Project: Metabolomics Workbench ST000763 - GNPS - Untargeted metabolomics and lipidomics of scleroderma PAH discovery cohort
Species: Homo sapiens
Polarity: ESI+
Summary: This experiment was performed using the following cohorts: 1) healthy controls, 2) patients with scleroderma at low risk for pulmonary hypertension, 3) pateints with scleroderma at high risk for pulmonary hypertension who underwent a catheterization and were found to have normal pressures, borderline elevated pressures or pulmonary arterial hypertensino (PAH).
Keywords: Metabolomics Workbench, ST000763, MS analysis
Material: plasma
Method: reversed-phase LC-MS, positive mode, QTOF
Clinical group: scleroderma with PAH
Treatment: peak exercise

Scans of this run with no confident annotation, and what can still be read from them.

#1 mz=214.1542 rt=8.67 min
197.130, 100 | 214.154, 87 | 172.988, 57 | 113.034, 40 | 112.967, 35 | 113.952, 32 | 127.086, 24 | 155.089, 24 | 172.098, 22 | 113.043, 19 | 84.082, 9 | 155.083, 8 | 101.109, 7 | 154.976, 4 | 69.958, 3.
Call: Low-mass fragments fit 113.034 C4H5N2O2+, 84.082 C5H10N+. No formula scored well. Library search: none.

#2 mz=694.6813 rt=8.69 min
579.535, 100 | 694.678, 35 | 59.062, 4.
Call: Likely inorganic or metal-containing ion. Estimated probability 0.80.

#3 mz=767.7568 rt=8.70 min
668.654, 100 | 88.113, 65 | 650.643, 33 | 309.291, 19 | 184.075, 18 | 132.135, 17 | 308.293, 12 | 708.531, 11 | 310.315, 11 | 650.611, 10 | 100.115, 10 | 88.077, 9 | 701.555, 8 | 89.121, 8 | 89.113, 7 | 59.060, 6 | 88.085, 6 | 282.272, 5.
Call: Low-mass fragments fit 88.113 C5H14N+, 59.060 C2H7N2+. No formula scored well. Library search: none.

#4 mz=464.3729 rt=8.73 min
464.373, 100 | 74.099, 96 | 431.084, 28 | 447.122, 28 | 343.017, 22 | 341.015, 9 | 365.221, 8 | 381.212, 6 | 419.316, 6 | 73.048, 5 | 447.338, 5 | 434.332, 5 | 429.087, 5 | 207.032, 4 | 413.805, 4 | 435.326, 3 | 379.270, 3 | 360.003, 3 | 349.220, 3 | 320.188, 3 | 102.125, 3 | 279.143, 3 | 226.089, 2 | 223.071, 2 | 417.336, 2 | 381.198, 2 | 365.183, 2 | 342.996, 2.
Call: Tentative composition C28H50NO4+. This scan alone may not settle the call.

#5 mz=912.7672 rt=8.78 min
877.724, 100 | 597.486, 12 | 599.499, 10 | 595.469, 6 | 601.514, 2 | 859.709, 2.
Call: Tentative composition C57H102NO7+.

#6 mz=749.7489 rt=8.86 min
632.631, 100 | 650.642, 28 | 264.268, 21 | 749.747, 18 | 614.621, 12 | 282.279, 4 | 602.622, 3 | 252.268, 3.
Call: The ion is C48H97N2O3+.

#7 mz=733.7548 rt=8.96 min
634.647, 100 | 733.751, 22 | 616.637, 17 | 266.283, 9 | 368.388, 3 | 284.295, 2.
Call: Candidate ion formulas, none certain: C48H97N2O2+ 0.41. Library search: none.

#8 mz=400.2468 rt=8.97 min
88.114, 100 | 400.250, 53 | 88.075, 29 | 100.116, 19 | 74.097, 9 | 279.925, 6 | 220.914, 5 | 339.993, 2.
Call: Low-mass fragments fit 88.075 C4H10NO+, 74.097 C4H12N+. No formula scored well. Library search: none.

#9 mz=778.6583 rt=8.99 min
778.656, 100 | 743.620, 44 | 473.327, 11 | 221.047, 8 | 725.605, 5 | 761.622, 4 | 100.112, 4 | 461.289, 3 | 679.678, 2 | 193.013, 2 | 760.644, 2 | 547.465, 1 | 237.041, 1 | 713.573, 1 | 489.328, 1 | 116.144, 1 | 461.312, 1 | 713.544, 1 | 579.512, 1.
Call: Mass differences fit H2O + NH3 to 743.620. Low-mass fragments fit 100.112 C6H14N+. No formula scored well. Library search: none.

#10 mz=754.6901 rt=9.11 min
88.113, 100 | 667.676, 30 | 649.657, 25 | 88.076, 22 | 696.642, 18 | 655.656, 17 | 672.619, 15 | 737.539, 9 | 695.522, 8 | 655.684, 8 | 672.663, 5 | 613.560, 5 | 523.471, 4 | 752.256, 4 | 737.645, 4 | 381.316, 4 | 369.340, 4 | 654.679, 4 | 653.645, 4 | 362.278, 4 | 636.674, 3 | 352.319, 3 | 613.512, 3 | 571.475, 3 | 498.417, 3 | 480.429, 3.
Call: The ion is C46H92NO6+. This scan alone may not settle the call.

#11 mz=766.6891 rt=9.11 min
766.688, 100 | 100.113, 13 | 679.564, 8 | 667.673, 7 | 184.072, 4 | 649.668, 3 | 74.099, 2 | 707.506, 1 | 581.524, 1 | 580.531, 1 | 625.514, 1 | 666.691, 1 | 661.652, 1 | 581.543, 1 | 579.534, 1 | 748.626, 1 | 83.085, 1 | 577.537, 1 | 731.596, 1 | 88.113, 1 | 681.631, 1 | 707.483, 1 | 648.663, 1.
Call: Low-mass fragments fit 100.113 C6H14N+, 83.085 C6H11+. No formula scored well. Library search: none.

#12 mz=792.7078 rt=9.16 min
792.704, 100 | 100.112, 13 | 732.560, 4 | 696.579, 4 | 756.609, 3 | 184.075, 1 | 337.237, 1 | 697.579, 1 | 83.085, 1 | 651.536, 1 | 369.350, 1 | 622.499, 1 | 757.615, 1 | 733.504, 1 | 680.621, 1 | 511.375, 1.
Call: Low-mass fragments fit 100.112 C6H14N+, 83.085 C6H11+. No formula scored well. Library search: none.

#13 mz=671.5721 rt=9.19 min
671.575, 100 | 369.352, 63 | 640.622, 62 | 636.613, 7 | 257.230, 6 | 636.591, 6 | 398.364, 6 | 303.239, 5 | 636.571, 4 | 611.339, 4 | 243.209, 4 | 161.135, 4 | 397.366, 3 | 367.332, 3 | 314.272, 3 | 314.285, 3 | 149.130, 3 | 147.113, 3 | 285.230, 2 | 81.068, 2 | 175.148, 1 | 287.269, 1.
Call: The ion is C47H75O2+. This scan alone may not settle the call.

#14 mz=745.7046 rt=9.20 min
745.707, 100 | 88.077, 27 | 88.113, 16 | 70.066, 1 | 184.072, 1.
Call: Low-mass fragments fit 88.113 C5H14N+, 88.077 C4H10NO+. No formula scored well. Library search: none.

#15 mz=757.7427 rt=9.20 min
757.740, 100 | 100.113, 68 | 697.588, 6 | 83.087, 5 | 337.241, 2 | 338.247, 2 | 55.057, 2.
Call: Low-mass fragments fit 100.113 C6H14N+, 83.087 C6H11+. No formula scored well. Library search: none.

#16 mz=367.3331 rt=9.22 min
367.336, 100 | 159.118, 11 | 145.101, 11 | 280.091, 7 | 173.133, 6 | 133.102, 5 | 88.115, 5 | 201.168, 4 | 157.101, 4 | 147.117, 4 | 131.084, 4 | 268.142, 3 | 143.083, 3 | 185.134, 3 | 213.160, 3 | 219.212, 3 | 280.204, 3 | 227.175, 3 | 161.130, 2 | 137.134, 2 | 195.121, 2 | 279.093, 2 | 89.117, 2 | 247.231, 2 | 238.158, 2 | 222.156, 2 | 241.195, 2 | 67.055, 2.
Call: Low-mass fragments fit 157.101 C12H13+, 147.117 C11H15+, 145.101 C11H13+, 133.102 C10H13+. No formula scored well. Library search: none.

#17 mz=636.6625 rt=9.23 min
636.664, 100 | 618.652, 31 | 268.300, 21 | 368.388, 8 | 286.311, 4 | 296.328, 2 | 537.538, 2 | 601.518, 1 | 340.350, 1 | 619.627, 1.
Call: Mass differences fit H2O to 618.652. Tentatively N-[(2S,3R)-3-hydroxyoctadecan-2-yl]tetracosanamide, CCCCCCCCCCCCCCCCCCCCCCCC(=O)NC(C)C(O)CCCCCCCCCCCCCCC or a related isomer (C42H85NO2, [M+H]+). Estimated probability 0.53.
Chance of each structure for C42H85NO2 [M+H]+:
  53% N-[(2S,3R)-3-hydroxyoctadecan-2-yl]tetracosanamide, CCCCCCCCCCCCCCCCCCCCCCCC(=O)NC(C)C(O)CCCCCCCCCCCCCCC
  5% N-(1-hydroxyoctadecan-2-yl)tetracosanamide, CCCCCCCCCCCCCCCCCCCCCCCC(=O)NC(CO)CCCCCCCCCCCCCCCC
  42% something else

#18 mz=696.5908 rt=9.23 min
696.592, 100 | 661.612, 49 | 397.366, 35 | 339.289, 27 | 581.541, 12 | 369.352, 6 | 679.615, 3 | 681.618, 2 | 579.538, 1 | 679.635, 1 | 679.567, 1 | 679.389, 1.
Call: Tentative composition C45H78NO4+. Class: Steroids and steroid derivatives. Estimated probability 0.83.

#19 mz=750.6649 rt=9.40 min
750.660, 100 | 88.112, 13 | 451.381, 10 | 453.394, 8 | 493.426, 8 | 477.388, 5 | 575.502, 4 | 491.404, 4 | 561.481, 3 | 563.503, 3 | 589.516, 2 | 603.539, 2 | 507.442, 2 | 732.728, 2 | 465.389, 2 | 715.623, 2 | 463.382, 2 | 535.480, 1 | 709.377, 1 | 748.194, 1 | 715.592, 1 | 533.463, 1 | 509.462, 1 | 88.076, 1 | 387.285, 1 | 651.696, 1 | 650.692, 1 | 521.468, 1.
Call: Low-mass fragments fit 88.112 C5H14N+, 88.076 C4H10NO+. No formula scored well. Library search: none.
